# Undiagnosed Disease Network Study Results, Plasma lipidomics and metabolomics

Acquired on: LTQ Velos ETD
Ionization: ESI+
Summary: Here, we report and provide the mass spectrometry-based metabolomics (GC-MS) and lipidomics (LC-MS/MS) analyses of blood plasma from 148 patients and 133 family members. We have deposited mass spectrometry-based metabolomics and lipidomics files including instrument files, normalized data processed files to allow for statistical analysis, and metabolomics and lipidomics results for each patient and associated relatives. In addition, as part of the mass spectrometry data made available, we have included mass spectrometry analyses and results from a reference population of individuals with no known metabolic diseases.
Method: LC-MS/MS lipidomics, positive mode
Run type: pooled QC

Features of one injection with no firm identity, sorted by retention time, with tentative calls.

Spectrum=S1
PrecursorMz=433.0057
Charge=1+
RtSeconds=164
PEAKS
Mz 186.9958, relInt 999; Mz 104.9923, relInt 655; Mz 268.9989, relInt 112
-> Probably not a sample metabolite as such: salt cluster ion, C10H15O10Na6+.

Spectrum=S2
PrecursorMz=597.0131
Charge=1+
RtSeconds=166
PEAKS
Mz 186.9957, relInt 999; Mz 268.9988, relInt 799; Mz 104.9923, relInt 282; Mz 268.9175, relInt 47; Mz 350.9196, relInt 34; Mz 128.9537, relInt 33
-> Probably not a sample metabolite as such: salt cluster ion, C14H21O14Na8+.

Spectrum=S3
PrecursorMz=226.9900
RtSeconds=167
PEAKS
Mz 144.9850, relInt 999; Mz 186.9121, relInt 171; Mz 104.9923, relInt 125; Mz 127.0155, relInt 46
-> Likely inorganic or metal-containing ion.

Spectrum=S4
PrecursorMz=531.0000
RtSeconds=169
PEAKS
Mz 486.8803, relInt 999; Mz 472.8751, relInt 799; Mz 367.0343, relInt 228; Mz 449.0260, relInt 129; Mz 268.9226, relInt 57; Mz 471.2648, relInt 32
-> Likely inorganic or metal-containing ion. This scan alone may not settle the call.

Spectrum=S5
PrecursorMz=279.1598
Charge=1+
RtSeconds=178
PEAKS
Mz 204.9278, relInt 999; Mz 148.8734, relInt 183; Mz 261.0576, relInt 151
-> Tentative composition C16H23O4+. This scan alone may not settle the call. Some main peaks are unassigned, so the spectrum may be mixed.

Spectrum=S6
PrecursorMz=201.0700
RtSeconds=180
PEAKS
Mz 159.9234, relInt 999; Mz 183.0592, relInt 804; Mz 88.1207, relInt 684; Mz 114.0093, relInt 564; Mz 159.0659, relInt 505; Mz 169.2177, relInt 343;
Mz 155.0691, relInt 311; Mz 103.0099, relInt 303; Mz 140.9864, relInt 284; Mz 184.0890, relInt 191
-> Neutral losses: H2O to 183.0592. Formula: undetermined. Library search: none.

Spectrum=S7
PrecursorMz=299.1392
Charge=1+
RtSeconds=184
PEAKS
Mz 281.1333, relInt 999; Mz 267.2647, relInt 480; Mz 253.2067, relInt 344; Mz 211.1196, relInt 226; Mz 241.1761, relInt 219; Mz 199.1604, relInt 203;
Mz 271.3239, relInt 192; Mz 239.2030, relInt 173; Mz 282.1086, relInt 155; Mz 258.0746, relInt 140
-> Tentative composition C17H19N2O3+. Some main peaks are unassigned, so the spectrum may be mixed.

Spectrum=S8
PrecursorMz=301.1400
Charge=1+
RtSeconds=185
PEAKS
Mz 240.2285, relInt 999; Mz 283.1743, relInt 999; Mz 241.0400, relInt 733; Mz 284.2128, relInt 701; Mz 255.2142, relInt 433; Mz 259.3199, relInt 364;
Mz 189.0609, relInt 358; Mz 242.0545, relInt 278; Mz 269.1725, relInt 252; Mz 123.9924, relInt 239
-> Tentative composition C16H22NaO4+. This scan alone may not settle the call. Some main peaks are unassigned, so the spectrum may be mixed.
